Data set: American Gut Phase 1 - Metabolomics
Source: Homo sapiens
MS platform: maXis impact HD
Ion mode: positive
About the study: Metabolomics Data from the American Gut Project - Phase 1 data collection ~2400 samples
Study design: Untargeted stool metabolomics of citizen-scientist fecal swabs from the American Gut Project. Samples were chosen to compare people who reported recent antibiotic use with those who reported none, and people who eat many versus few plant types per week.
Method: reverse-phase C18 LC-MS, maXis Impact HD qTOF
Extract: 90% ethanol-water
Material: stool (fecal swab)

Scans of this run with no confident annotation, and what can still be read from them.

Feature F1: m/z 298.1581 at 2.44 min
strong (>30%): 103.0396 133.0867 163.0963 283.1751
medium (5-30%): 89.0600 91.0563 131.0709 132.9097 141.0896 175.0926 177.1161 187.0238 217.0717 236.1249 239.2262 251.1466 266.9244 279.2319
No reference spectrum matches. No formula scored well. By mass alone: 89.0600 C4H9O2+.

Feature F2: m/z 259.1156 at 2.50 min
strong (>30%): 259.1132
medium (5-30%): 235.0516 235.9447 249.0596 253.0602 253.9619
Best ion formula, uncertain: C10H20NaO6+. This ion alone may not settle the call.

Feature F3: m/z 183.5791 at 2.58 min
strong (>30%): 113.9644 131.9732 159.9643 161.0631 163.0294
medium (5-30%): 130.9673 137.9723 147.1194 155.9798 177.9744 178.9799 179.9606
Likely inorganic or metal-containing ion.

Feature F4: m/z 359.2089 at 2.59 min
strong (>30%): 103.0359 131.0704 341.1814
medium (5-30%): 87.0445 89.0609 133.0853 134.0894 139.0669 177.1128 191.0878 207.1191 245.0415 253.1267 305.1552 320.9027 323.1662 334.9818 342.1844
Reads as magnesium adduct ion (MgC17H35O4S+).

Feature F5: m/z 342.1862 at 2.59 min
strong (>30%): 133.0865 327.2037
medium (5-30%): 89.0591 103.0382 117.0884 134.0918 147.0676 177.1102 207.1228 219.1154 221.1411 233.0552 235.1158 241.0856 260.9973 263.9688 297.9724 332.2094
Reads as magnesium adduct ion (MgC18H28N3S+).

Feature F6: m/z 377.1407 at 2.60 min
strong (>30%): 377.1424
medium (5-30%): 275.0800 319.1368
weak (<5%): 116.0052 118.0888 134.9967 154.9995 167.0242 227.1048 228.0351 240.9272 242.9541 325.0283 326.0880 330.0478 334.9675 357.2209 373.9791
Best ion formula, uncertain: C14H26NaO10+. A better scan would help confirm this.

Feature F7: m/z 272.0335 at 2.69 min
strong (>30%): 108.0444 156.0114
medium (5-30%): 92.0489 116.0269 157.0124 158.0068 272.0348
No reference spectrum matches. Formula candidates: C9H10N3O5S+ (65% of fragment height). Top candidate: [M+H]+ of C9H9N3O5S. Under C9H10N3O5S+: assigned ions: 156.0114 C6H6NO2S+, 116.0269 C3H6N3S+, 108.0444 C6H6NO+, 92.0489 C6H6N+.

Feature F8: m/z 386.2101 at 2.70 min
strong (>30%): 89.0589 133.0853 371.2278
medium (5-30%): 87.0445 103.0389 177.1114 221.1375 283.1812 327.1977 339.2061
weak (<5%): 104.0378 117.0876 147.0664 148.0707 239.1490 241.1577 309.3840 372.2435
Reads as magnesium adduct ion (MgC13H34N2O9+). A better scan would help confirm this.

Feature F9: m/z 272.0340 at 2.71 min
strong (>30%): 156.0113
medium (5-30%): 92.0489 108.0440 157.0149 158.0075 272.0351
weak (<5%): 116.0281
Tentatively sulfamethizole, Cc1nnc(NS(=O)(=O)c2ccc(N)cc2)s1 (C9H10N4O2S2, [M+H]+). The selected precursor is its M+1 isotope peak.

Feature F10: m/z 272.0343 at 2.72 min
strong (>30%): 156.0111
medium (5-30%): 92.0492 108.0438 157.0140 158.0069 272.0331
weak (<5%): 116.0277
[M+H]+ of C9H10N4O2S2, probably sulfamethizole, Cc1nnc(NS(=O)(=O)c2ccc(N)cc2)s1. The selected precursor is its M+1 isotope peak.

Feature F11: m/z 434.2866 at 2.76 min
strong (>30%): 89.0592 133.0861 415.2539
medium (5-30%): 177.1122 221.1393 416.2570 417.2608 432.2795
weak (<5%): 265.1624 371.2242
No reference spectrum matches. No formula scored well. By mass alone: 133.0861 C6H13O3+, 89.0592 C4H9O2+.

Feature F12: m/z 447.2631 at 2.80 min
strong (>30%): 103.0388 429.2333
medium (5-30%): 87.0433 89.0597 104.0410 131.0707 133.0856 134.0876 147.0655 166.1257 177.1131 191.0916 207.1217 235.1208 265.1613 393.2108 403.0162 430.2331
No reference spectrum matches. No formula scored well. By mass alone: 131.0707 C6H11O3+, 103.0388 C4H7O3+, 89.0597 C4H9O2+, 87.0433 C4H7O2+.

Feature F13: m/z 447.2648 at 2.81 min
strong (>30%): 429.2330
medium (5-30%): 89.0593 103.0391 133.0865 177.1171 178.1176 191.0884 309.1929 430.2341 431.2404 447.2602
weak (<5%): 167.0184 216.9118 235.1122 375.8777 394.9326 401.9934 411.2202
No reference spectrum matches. No formula scored well. By mass alone: 133.0865 C6H13O3+, 103.0391 C4H7O3+, 89.0593 C4H9O2+.

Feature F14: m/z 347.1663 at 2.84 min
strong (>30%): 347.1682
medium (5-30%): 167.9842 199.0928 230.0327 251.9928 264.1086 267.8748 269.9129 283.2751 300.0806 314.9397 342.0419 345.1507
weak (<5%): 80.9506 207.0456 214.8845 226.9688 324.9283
Best ion formula, uncertain: C14H28NaO8+. This ion alone may not settle the call.

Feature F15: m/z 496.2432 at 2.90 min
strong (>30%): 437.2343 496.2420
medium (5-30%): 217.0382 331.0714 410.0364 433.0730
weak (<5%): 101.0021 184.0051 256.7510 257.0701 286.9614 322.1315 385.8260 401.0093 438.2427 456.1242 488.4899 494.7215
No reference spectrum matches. Formula candidates: C23H40NNaO7P+ (45% of fragment height).

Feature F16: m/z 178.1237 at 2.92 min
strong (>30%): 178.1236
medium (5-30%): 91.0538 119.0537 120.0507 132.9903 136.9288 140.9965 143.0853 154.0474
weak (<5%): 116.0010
Ion formula C11H16NO+; adduct and structure open. A better scan would help confirm this.

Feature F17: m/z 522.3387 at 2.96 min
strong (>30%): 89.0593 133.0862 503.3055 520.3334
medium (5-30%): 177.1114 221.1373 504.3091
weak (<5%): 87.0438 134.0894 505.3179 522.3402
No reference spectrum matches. No formula scored well. By mass alone: 133.0862 C6H13O3+, 89.0593 C4H9O2+.

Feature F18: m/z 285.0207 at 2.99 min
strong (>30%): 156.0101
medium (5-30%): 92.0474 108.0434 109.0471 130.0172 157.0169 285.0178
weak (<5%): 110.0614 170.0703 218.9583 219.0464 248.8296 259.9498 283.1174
[M+H]+ of C10H9ClN4O2S, probably Sulfachloropyridazine, Nc1ccc(S(=O)(=O)Nc2ccc(Cl)nn2)cc1. Class: Benzene and substituted derivatives.
Structure candidates for C10H9ClN4O2S [M+H]+, most likely first: Sulfachloropyridazine, Nc1ccc(S(=O)(=O)Nc2ccc(Cl)nn2)cc1, p=0.89; Sulfaclozine, Nc1ccc(S(=O)(=O)Nc2cncc(Cl)n2)cc1, p=0.04; something else, p=0.07
Assigned peaks: m/z 285.0178 precursor; m/z 130.0172 C4H5ClN3+; m/z 108.0434 C6H6NO+

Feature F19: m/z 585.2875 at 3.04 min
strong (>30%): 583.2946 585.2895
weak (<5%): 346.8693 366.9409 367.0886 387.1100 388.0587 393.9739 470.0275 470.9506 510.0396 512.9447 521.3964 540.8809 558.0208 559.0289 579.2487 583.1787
Best ion formula, uncertain: C24H50KO13+. A better scan would help confirm this.

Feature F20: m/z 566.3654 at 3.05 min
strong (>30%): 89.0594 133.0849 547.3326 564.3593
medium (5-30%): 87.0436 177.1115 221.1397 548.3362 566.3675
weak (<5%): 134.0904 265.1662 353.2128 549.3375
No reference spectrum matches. No formula scored well. By mass alone: 89.0594 C4H9O2+, 87.0436 C4H7O2+.

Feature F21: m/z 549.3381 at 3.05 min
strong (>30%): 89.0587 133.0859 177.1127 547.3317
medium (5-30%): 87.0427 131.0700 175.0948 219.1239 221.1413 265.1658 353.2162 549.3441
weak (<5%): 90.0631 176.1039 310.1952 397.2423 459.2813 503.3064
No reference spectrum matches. No formula scored well. By mass alone: 133.0859 C6H13O3+, 89.0587 C4H9O2+.

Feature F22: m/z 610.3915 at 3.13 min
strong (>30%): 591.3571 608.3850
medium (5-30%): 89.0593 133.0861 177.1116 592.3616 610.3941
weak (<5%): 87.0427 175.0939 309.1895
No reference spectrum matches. No formula scored well. By mass alone: 133.0861 C6H13O3+, 89.0593 C4H9O2+.

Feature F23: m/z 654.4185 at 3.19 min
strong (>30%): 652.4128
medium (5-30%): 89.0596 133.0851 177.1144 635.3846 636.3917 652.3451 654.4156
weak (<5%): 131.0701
Best ion formula, uncertain: C28H62NO15+. The selected precursor is its M+2 isotope peak.

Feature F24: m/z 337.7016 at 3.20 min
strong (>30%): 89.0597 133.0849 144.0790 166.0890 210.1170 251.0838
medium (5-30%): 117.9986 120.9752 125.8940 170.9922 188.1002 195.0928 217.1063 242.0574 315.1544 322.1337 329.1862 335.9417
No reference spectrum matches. No formula scored well. By mass alone: 89.0597 C4H9O2+.

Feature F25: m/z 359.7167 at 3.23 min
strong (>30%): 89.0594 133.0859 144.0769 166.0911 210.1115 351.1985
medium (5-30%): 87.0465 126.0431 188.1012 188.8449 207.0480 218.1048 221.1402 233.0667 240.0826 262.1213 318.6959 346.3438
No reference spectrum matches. No formula scored well. By mass alone: 133.0859 C6H13O3+, 89.0594 C4H9O2+.
